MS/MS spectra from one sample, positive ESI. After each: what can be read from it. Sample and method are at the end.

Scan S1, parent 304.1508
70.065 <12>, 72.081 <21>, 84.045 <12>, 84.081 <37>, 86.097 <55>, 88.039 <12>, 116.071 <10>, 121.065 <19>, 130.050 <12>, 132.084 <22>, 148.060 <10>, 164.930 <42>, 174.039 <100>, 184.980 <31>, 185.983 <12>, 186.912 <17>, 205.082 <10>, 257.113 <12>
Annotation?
C12H22N3O6+; most likely C12H21N3O6 as [M+H]+. No structure assigned. Retention time: 0.4 min.

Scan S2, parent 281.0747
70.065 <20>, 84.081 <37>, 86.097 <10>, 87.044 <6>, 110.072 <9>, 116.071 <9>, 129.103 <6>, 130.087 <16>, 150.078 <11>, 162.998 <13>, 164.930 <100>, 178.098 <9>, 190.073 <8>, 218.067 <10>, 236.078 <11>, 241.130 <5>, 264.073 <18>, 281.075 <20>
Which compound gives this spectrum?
Ion formula probably C10H14N2NaO6+. This ion alone may not settle the call. Retention time: 0.4 min.

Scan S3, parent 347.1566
70.029 <41> (C3H4NO+), 72.081 <100> (C4H10N+), 84.081 <14> (C5H10N+), 86.097 <22> (C5H12N+), 87.055 <18> (C3H7N2O+), 115.050 <27> (C4H7N2O2+), 141.103 <23> (C7H13N2O+), 152.071 <11> (C8H10NO2+), 157.061 <30> (C6H9N2O3+), 169.097 <12> (C8H13N2O2+), 184.072 <10> (C7H10N3O3+), 185.056 <40> (C7H9N2O4+), 187.108 <12> (C8H15N2O3+), 230.077 <54> (C8H12N3O5+), 231.062 <11> (C8H11N2O6+), 266.114 <22> (C12H16N3O4+ (CH7NO3 lost)), 284.125 <25> (C12H18N3O5+ (CH5NO2 lost)), 312.119 <14> (C13H18N3O6+ (H2O + NH3 lost))
What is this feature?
C13H23N4O7+; most likely C13H22N4O7 as [M+H]+. No structure assigned. (p = 0.90). Retention time: 0.4 min.
Chance of each structure for C13H22N4O7 [M+H]+: Asp-Asn-Val, CC(C)C(NC(=O)C(CC(N)=O)NC(=O)C(N)CC(=O)O)C(=O)O 0.07 | Asn-Asp-Val, CC(C)C(NC(=O)C(CC(=O)O)NC(=O)C(N)CC(N)=O)C(=O)O 0.06 | something else 0.87

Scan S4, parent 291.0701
70.065 <6> (C4H8N+), 72.081 <15> (C4H10N+), 84.081 <10> (C5H10N+), 86.097 <4>, 147.044 <9>, 159.028 <100> (C5H4N4NaO+), 160.031 <4>, 174.039 <11> (C6H8NO5+), 175.002 <3>, 175.119 <5>, 187.108 <7>, 201.103 <6>, 204.102 <12>, 247.108 <16>, 268.891 <6>, 275.139 <4>, 275.175 <6>, 291.070 <11> (C10H12N4NaO5+ (precursor))
What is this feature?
C10H12N4NaO5+; most likely C10H12N4O5 as [M+Na]+. No structure assigned. (p = 0.70). Retention time: 0.4 min.
Chance of each structure for C10H12N4O5 [M+Na]+: Inosine, O=c1nc[nH]c2c1ncn2C1OC(CO)C(O)C1O 0.30 | Allopurinol riboside, OCC1OC(n2ncc3c(O)ncnc32)C(O)C1O 0.14 | something else 0.56

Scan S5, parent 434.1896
70.065 <13> (C4H8N+), 72.081 <35> (C4H10N+), 84.081 <14> (C5H10N+), 86.097 <9> (C5H12N+), 112.040 <8> (C5H6NO2+), 112.112 <6> (C7H14N+), 127.087 <18> (C6H11N2O+), 148.061 <5> (C5H10NO4+), 169.097 <49> (C8H13N2O2+), 183.113 <7> (C9H15N2O2+), 201.070 <34>, 240.171 <5> (C12H22N3O2+), 257.198 <6> (C12H25N4O2+), 306.130 <7> (C12H24N3O2S2+), 323.157 <14> (C12H27N4O2S2+), 392.179 <5> (C15H30N5O3S2+ (C2H2O lost)), 416.179 <8> (C17H30N5O3S2+ (H2O lost)), 434.189 <100> (C17H32N5O4S2+ (precursor))
Annotation?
C17H32N5O4S2+; most likely C17H31N5O4S2 as [M+H]+. No structure assigned. Likely class: Carboxylic acids and derivatives. (p = 0.85). Retention time: 0.4 min.

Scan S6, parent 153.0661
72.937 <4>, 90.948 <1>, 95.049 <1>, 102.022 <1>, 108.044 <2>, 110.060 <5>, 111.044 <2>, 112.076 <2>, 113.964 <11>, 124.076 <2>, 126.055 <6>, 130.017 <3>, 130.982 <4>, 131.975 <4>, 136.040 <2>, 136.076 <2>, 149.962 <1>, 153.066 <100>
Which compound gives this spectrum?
Ion formula C7H9N2O2+; adduct and structure open. May be an in-source fragment. Retention time: 0.4 min.

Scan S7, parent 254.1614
125.071 <3>, 137.046 <7> (C5H5N4O+), 167.118 <5> (C9H15N2O+ (C2H5N3O lost)), 194.129 <13> (C10H16N3O+ (CH4N2O lost)), 195.113 <92> (C10H15N2O2+ (CH5N3 lost)), 196.117 <10>, 237.135 <6> (C11H17N4O2+ (NH3 lost)), 254.161 <100> (C11H20N5O2+ (precursor))
Identity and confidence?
[M+H]+ of C11H19N5O2; a weak lead is Verpacamide A, NC(N)=NCCCC1NC(=O)C2CCCN2C1=O or something close to it. Likely class: Carboxylic acids and derivatives. (p = 0.59). Retention time: 0.4 min.
Chance of each structure for C11H19N5O2 [M+H]+: Verpacamide A, NC(N)=NCCCC1NC(=O)C2CCCN2C1=O 0.59 | something else 0.41

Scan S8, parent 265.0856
56.050 <24> (C3H6N+), 61.011 <6> (C2H5S+), 70.029 <81> (C3H4NO+), 74.024 <25> (C2H4NO2+), 84.081 <12> (C5H10N+), 88.039 <8> (C3H6NO2+), 102.055 <6> (C4H8NO2+), 104.053 <80> (C4H10NS+), 133.032 <57> (C5H9O2S+ (*C(CCSC)C(=O)O)), 144.066 <10> (C6H10NO3+), 150.059 <90> (C5H12NO2S+ (*NC(CCSC)C(=O)O)), 151.062 <5>, 154.050 <17> (C7H8NO3+), 171.077 <100> (C7H11N2O3+ (C2H6O2S lost)), 172.080 <7>, 217.082 <10> (C8H13N2O5+ (CH4S lost)), 219.080 <34> (C8H15N2O3S+ (CH2O2 lost)), 265.085 <34> (C9H17N2O5S+ (precursor))
Annotation?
Likely CSCCC(NC(=O)CC(N)C(=O)O)C(=O)O (C9H16N2O5S, [M+H]+). (p = 0.79). Retention time: 0.4 min.
Chance of each structure for C9H16N2O5S [M+H]+: CSCCC(NC(=O)CC(N)C(=O)O)C(=O)O 0.79 | something else 0.21

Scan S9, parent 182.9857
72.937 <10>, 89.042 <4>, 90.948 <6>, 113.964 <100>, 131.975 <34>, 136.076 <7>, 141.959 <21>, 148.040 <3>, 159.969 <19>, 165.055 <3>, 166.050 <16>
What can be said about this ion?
Likely inorganic or metal-containing ion. (p = 0.80). Retention time: 0.4 min.

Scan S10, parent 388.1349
70.065 <20> (C4H8N+), 72.081 <13> (C4H10N+), 84.045 <78> (C4H6NO+), 84.081 <31> (C5H10N+), 86.097 <11> (C5H12N+), 102.055 <38> (C4H8NO2+), 112.040 <12> (C5H6NO2+), 116.071 <17> (C5H10NO2+), 129.066 <8> (C5H9N2O2+), 129.103 <10> (C6H13N2O+), 130.050 <42> (C5H8NO3+), 147.113 <9> (C6H15N2O2+), 148.061 <100> (C5H10NO4+), 167.082 <11> (C8H11N2O2+), 195.077 <22> (C9H11N2O3+), 211.144 <36> (C11H19N2O2+), 213.087 <15> (C9H13N2O4+), 241.082 <22> (C10H13N2O5+)
Annotation?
Ion formula probably C15H22N3O9+. (p = 0.69). Retention time: 0.4 min.
Chance of each structure for C15H21N3O9 [M+H]+: O=C(O)CCC(NC(=O)C(CCC(=O)O)NC(=O)C1CCC(=O)N1)C(=O)O (in silico) 0.11 | something else 0.89

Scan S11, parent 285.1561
58.066 <12> (C3H8N+), 70.066 <38> (C4H8N+), 84.081 <6> (C5H10N+), 86.097 <6> (C5H12N+), 89.042 <10>, 112.076 <35> (C6H10NO+), 116.071 <18> (C5H10NO2+), 128.082 <10> (C5H10N3O+), 140.071 <21> (C7H10NO2+), 153.041 <49> (C5H5N4O2+), 156.027 <5> (C4H4N4O3+•), 158.081 <6> (C7H12NO3+), 180.114 <50> (C9H14N3O+), 181.117 <6>, 198.125 <6> (C9H16N3O2+ (C3H5NO2 lost)), 243.145 <27> (C10H19N4O3+ (C2H2O lost)), 267.145 <12> (C12H19N4O3+ (H2O lost)), 285.156 <100> (C12H21N4O4+ (precursor))
What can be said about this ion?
C12H21N4O4+; most likely C12H20N4O4 as [M+H]+. No structure assigned. Likely class: Carboxylic acids and derivatives. (p = 0.83). Retention time: 0.4 min.

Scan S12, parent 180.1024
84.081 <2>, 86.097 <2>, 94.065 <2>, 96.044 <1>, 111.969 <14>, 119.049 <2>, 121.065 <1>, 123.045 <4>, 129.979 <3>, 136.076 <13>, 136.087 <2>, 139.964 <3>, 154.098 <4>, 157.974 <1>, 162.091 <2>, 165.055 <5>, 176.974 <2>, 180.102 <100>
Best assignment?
Ion formula C10H14NO2+; adduct and structure open. Retention time: 0.4 min.

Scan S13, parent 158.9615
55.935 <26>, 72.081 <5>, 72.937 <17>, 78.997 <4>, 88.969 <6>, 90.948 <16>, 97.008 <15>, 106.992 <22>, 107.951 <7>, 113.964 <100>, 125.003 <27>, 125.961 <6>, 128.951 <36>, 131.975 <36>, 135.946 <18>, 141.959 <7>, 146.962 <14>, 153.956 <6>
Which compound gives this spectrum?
Likely inorganic or metal-containing ion. (p = 0.80). Retention time: 0.4 min.

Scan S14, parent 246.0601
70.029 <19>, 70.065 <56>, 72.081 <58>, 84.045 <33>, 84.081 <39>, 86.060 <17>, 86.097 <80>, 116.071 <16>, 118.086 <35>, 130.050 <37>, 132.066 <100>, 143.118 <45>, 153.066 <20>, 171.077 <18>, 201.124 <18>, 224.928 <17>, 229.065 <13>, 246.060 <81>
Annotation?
Ion formula probably C9H12NO7+. This ion alone may not settle the call. Retention time: 0.4 min.

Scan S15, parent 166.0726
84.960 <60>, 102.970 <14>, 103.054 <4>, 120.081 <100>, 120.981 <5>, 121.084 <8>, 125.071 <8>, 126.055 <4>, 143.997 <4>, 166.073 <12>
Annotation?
Ion formula probably C6H8N5O+. This spectrum alone may not be enough to confirm it. Some main peaks are unassigned, so the spectrum may be mixed. Retention time: 0.5 min.

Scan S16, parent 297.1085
70.029 <48> (C3H4NO+), 74.024 <13> (C2H4NO2+), 107.049 <4> (C7H7O+), 119.049 <6> (C8H7O+), 123.044 <9> (C7H7O2+), 136.076 <100> (C8H10NO+), 137.079 <9>, 146.060 <4>, 147.044 <8> (C9H7O2+), 152.057 <5>, 165.055 <51> (C9H9O3+), 166.073 <71>, 182.082 <43> (C9H12NO3+), 183.085 <6>, 205.097 <6> (C11H13N2O2+ (C2H4O4 lost)), 251.103 <55> (C12H15N2O4+ (CH2O2 lost)), 252.106 <8>, 297.108 <16> (C13H17N2O6+ (precursor))
Identity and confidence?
[M+H]+ of C13H16N2O6; best candidate, uncertain: NC(CC(=O)NC(Cc1ccc(O)cc1)C(=O)O)C(=O)O. (p = 0.62). Retention time: 0.5 min.
Chance of each structure for C13H16N2O6 [M+H]+: NC(CC(=O)NC(Cc1ccc(O)cc1)C(=O)O)C(=O)O 0.62 | Aspartyltyrosine, NC(CC(=O)O)C(=O)NC(Cc1ccc(O)cc1)C(=O)O 0.09 | something else 0.29

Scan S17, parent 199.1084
70.065 <15> (C4H8N+), 74.097 <25> (C4H12N+), 84.045 <15> (C4H6NO+), 86.097 <23> (C5H12N+), 109.076 <14> (C6H9N2+ (C3H6O3 lost)), 121.076 <37> (C7H9N2+ (C2H6O3 lost)), 125.003 <21>, 128.951 <95>, 131.975 <36>, 135.092 <32> (C8H11N2+ (CH2O2 + H2O lost)), 135.946 <29>, 146.962 <29>, 158.961 <32>, 159.969 <16>, 163.087 <100> (C9H11N2O+ (2 H2O lost)), 176.974 <19>, 181.097 <70> (C9H13N2O2+ (H2O lost)), 199.108 <100> (C9H15N2O3+ (precursor))
Identity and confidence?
Ion formula probably C9H15N2O3+. (p = 0.77). Retention time: 0.5 min.

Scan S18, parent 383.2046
70.065 <68> (C4H8N+), 84.081 <17> (C5H10N+), 110.071 <89> (C5H8N3+), 116.071 <53> (C5H10NO2+), 156.077 <100> (C6H10N3O2+), 164.082 <42> (C8H10N3O+), 207.088 <14> (C9H11N4O2+), 208.072 <17> (C9H10N3O3+), 213.124 <14> (C10H17N2O3+), 225.098 <60> (C9H13N4O3+), 235.082 <23> (C10H11N4O3+), 240.145 <19> (C10H18N5O2+), 253.093 <25> (C10H13N4O4+), 268.141 <29> (C11H18N5O3+), 285.069 <17>, 286.150 <18> (C11H20N5O4+ (C5H7NO lost)), 366.177 <28> (C16H24N5O5+ (NH3 lost)), 383.204 <84> (C16H27N6O5+ (precursor))
Identity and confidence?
C16H27N6O5+; most likely C16H26N6O5 as [M+H]+. No structure assigned. (p = 0.77). Retention time: 0.5 min.
Chance of each structure for C16H26N6O5 [M+H]+: N=C(N)NCCCC(NC(=O)C1CCC(=O)N1)C(=O)N1CCCC1C(=O)O (in silico) 0.15 | something else 0.85

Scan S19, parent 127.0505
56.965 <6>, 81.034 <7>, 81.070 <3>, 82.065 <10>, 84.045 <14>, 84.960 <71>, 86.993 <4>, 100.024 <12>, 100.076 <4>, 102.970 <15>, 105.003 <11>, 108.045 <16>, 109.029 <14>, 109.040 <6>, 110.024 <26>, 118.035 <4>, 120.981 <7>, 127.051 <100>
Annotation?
C5H7N2O2+; most likely C5H6N2O2 as [M+H]+. No structure assigned. Retention time: 0.5 min.

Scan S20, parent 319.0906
70.029 <23> (C3H4NO+), 70.066 <36> (C4H8N+), 72.081 <46> (C4H10N+), 84.045 <22> (C4H6NO+), 84.081 <50> (C5H10N+), 86.097 <60> (C5H12N+), 102.055 <30> (C4H8NO2+), 116.071 <28> (C5H10NO2+), 130.087 <24> (C6H12NO2+), 136.076 <24> (C8H10NO+), 143.034 <88> (C6H7O4+), 148.061 <23> (C5H10NO4+), 156.027 <38> (C4H7NNaO4+), 173.129 <24>, 192.066 <55> (C10H10NO3+), 204.064 <25> (C9H11NNaO3+), 256.064 <60>, 319.090 <100> (C13H16N2NaO6+ (precursor))
Which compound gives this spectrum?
C13H16N2NaO6+; most likely C13H16N2O6 as [M+Na]+. No structure assigned. (p = 0.79). Retention time: 0.5 min.

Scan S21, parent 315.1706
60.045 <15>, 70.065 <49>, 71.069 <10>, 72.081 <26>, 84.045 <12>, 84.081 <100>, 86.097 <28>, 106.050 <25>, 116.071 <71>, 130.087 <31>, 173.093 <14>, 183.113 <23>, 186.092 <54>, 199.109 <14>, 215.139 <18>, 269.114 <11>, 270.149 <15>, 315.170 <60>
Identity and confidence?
Neutral losses: CH3NO to 270.149. Ranked ion formulas (unconfirmed): C18H23N2O3+ (score 0.78, explains 90%). The first would be C18H22N2O3 as [M+H]+. Under C18H23N2O3+: main product ions: 270.149 C17H20NO2+, 215.139 C10H19N2O3+, 199.109 C9H15N2O3+, 186.092 C12H12NO+, 183.113 C9H15N2O2+, 173.093 C7H13N2O3+, 130.087 C6H12NO2+, 116.071 C5H10NO2+, 106.050 C3H8NO3+, 86.097 C5H12N+, 84.081 C5H10N+, 84.045 C4H6NO+, 72.081 C4H10N+, 70.065 C4H8N+, 60.045 C2H6NO+. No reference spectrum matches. Retention time: 0.5 min.

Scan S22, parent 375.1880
70.065 <14> (C4H8N+), 72.081 <12> (C4H10N+), 84.045 <19> (C4H6NO+), 84.081 <44> (C5H10N+), 86.097 <47> (C5H12N+), 101.071 <9> (C4H9N2O+), 102.055 <9> (C4H8NO2+), 129.103 <19> (C6H13N2O+), 130.050 <73> (C5H8NO3+), 130.087 <10> (C6H12NO2+), 147.077 <100> (C5H11N2O3+), 183.113 <9> (C9H15N2O2+), 201.124 <40> (C9H17N2O3+), 214.108 <9> (C10H16NO4+), 229.118 <7> (C10H17N2O4+), 244.129 <8> (C10H18N3O4+), 262.080 <8>, 280.091 <33>
Best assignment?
[M+H]+ of C15H26N4O7; a weak lead is Leu-Asp-Gln, CC(C)CC(N)C(=O)NC(CC(=O)O)C(=O)NC(CCC(N)=O)C(=O)O or something close to it. (p = 0.50). Retention time: 0.5 min.

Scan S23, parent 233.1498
56.050 <12> (C3H6N+), 58.066 <5> (C3H8N+), 72.081 <7> (C4H10N+), 74.060 <100> (C3H8NO+), 75.064 <4>, 84.044 <4>, 84.081 <6> (C5H10N+), 86.097 <27> (C5H12N+), 97.065 <7> (C6H9O+), 132.102 <35> (C6H14NO2+), 143.118 <7> (C7H15N2O+ (C3H6O3 lost)), 170.914 <5>, 187.144 <23> (C9H19N2O2+ (CH2O2 lost)), 188.925 <5>, 193.931 <27>, 211.941 <16>, 215.139 <7> (C10H19N2O3+ (H2O lost)), 233.150 <22> (C10H21N2O4+ (precursor))
What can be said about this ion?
C10H21N2O4+; most likely C10H20N2O4 as [M+H]+. No structure assigned. Likely class: Carboxylic acids and derivatives. (p = 0.94). Retention time: 0.6 min.
Chance of each structure for C10H20N2O4 [M+H]+: Threonylleucine, CC(C)CC(NC(=O)C(N)C(C)O)C(=O)O 0.30 | Thr-Ile, CCC(C)C(NC(=O)C(N)C(C)O)C(=O)O 0.10 | something else 0.60

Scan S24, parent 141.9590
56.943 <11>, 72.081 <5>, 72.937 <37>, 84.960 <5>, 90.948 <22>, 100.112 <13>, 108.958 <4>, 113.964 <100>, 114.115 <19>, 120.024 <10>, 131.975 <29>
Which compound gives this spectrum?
Likely inorganic or metal-containing ion. (p = 0.80). Retention time: 0.6 min.

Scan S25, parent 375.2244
84.045 <8> (C4H6NO+), 84.081 <88> (C5H10N+), 85.084 <7>, 86.097 <63> (C5H12N+), 101.108 <7> (C5H13N2+), 102.055 <6> (C4H8NO2+), 129.103 <39> (C6H13N2O+), 130.050 <13> (C5H8NO3+), 147.077 <9> (C5H11N2O3+), 148.061 <17> (C5H10NO4+), 155.118 <10> (C8H15N2O+), 201.124 <100> (C9H17N2O3+), 202.127 <7>, 226.119 <5> (C10H16N3O3+), 229.118 <13> (C10H17N2O4+), 262.140 <5> (C10H20N3O5+), 280.091 <9>, 375.224 <28> (C16H31N4O6+ (precursor))
What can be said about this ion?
[M+H]+ of C16H30N4O6; a weak lead is Lys-Ile-Asp, CCC(C)C(NC(=O)C(N)CCCCN)C(=O)NC(CC(=O)O)C(=O)O or something close to it. (p = 0.52). Retention time: 0.6 min.

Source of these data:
Organism or sample type: Mus musculus
Instrument: Q Exactive
Treatment: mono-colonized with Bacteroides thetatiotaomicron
Material: feces
Title: Mono-Colonized GF Reporter Mice
